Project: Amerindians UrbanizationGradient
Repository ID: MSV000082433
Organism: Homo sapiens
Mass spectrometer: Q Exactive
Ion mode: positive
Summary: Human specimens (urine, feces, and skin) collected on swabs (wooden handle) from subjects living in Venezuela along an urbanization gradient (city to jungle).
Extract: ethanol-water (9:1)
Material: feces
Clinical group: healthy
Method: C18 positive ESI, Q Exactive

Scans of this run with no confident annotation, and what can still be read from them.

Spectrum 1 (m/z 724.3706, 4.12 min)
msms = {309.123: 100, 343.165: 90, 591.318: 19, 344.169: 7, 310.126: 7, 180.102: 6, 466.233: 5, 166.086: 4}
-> Best ion formula, uncertain: C41H50N5O7+. A better scan would help confirm this. Confidence 0.74.

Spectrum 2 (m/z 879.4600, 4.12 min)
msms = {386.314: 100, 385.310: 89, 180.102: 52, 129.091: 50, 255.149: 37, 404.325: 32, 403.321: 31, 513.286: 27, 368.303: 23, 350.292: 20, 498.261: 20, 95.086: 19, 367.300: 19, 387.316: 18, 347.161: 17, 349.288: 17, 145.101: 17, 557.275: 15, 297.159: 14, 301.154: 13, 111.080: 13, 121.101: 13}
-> Low-mass fragments fit 145.101 C11H13+, 95.086 C7H11+. No formula scored well. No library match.

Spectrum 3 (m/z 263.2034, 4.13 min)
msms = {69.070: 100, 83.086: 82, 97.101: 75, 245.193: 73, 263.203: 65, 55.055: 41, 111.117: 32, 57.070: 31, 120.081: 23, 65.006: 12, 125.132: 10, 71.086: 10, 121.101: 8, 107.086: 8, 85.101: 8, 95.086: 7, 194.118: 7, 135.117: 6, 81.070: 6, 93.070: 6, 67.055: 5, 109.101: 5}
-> Precursor loses H2O to 245.193. Low-mass fragments fit 85.101 C6H13+, 71.086 C5H11+, 57.070 C4H9+, 55.055 C4H7+. Tentative formulas, best first: C14H31O2S+ 0.77. The first would be C14H30O2S as [M+H]+. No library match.

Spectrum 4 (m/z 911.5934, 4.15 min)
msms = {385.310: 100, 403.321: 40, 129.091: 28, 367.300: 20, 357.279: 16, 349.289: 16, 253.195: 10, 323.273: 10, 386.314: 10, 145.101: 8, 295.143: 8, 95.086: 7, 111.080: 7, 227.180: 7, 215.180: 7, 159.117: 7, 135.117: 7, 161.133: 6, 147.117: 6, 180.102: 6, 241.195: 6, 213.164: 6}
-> Low-mass fragments fit 161.133 C12H17+, 159.117 C12H15+, 145.101 C11H13+, 135.117 C10H15+, 95.086 C7H11+. No formula scored well. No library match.

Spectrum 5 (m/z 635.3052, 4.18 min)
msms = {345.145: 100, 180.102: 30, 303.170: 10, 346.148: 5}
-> C34H43N4O8+; most likely C34H42N4O8 as [M+H]+. No structure assigned. Confidence 0.87.

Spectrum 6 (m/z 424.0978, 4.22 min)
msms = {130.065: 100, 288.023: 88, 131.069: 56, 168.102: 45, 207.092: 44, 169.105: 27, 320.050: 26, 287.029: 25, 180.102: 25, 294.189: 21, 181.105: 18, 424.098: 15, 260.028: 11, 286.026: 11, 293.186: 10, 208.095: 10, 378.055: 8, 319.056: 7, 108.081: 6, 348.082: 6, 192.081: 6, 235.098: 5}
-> Low-mass fragments fit 130.065 C9H8N+, 108.081 C7H10N+. Possible markers: 130.065 (indole methylene). No formula scored well. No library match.

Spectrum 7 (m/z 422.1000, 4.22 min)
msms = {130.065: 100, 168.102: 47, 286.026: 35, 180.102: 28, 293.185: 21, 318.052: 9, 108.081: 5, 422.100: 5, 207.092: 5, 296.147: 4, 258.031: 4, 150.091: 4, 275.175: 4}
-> [M+H]+ of C20H20ClNO7, probably O-Des[2-aminoethyl]-O-carboxymethyl dehydroamlodipine, CCOC(=O)c1c(COCC(=O)O)nc(C)c(C(=O)OC)c1-c1ccccc1Cl. Class: Benzene and substituted derivatives. Confidence 0.85.
Chance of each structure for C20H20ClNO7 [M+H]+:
O-Des[2-aminoethyl]-O-carboxymethyl dehydroamlodipine, CCOC(=O)c1c(COCC(=O)O)nc(C)c(C(=O)OC)c1-c1ccccc1Cl: 0.85
something else: 0.15

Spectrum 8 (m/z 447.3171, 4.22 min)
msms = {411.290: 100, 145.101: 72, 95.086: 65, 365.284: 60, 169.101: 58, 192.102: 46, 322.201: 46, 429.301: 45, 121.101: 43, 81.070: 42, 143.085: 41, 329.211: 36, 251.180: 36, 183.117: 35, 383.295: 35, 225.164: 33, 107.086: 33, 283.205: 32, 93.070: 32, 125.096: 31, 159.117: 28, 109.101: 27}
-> Low-mass fragments fit 169.101 C13H13+, 145.101 C11H13+, 143.085 C11H11+, 95.086 C7H11+, 81.070 C6H9+. No formula scored well. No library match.

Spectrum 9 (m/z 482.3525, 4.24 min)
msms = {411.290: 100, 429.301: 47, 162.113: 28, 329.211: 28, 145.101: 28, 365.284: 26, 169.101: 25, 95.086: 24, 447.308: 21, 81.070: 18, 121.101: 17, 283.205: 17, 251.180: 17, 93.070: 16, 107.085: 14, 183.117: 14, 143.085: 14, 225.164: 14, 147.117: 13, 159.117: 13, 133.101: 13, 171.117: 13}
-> Low-mass fragments fit 169.101 C13H13+, 145.101 C11H13+, 95.086 C7H11+, 93.070 C7H9+, 81.070 C6H9+. No formula scored well. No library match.

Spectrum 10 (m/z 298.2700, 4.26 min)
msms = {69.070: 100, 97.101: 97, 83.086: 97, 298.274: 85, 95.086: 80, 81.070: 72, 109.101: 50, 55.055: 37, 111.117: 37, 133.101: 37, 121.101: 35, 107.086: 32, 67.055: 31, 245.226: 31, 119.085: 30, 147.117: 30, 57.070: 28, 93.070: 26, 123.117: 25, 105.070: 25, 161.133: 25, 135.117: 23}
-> Low-mass fragments fit 97.101 C7H13+, 95.086 C7H11+, 83.086 C6H11+, 81.070 C6H9+, 69.070 C5H9+. No formula scored well. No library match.

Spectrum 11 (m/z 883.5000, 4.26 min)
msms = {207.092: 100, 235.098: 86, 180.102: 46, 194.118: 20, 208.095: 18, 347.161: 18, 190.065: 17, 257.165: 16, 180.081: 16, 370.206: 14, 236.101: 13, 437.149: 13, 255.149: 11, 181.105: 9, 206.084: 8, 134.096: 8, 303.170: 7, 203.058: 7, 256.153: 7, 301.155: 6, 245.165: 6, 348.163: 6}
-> Best ion formula, uncertain: C44H76NaO16+. This ion alone may not settle the call. Some main peaks are unassigned, so the spectrum may be mixed.

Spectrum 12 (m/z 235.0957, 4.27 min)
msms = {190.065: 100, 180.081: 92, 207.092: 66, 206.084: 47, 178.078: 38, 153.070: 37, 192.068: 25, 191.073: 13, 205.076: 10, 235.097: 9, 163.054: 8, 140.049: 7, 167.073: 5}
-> C14H11N4+; most likely C14H10N4 as [M+H]+. No structure assigned.

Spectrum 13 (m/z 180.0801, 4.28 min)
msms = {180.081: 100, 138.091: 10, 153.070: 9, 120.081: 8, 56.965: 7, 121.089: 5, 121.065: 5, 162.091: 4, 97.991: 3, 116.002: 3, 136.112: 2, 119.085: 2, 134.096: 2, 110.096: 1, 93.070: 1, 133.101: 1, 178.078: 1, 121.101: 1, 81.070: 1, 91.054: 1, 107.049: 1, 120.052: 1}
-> Precursor loses HCN to 153.070. Composition C13H10N+; not identified further. May be an in-source fragment.

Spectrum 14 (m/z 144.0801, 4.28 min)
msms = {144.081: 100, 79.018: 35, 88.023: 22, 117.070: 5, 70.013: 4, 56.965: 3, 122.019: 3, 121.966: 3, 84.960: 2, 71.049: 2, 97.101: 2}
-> Precursor loses HCN to 117.070. Low-mass fragments fit 117.070 C9H9+, 71.049 C4H7O+. No formula scored well. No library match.

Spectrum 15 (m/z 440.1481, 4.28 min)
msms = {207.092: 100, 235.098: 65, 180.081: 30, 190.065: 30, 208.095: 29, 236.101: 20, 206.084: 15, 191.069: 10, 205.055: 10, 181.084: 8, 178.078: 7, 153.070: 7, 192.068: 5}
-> Tentative formulas, best first: C19H26N3O7S+ 0.21. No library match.
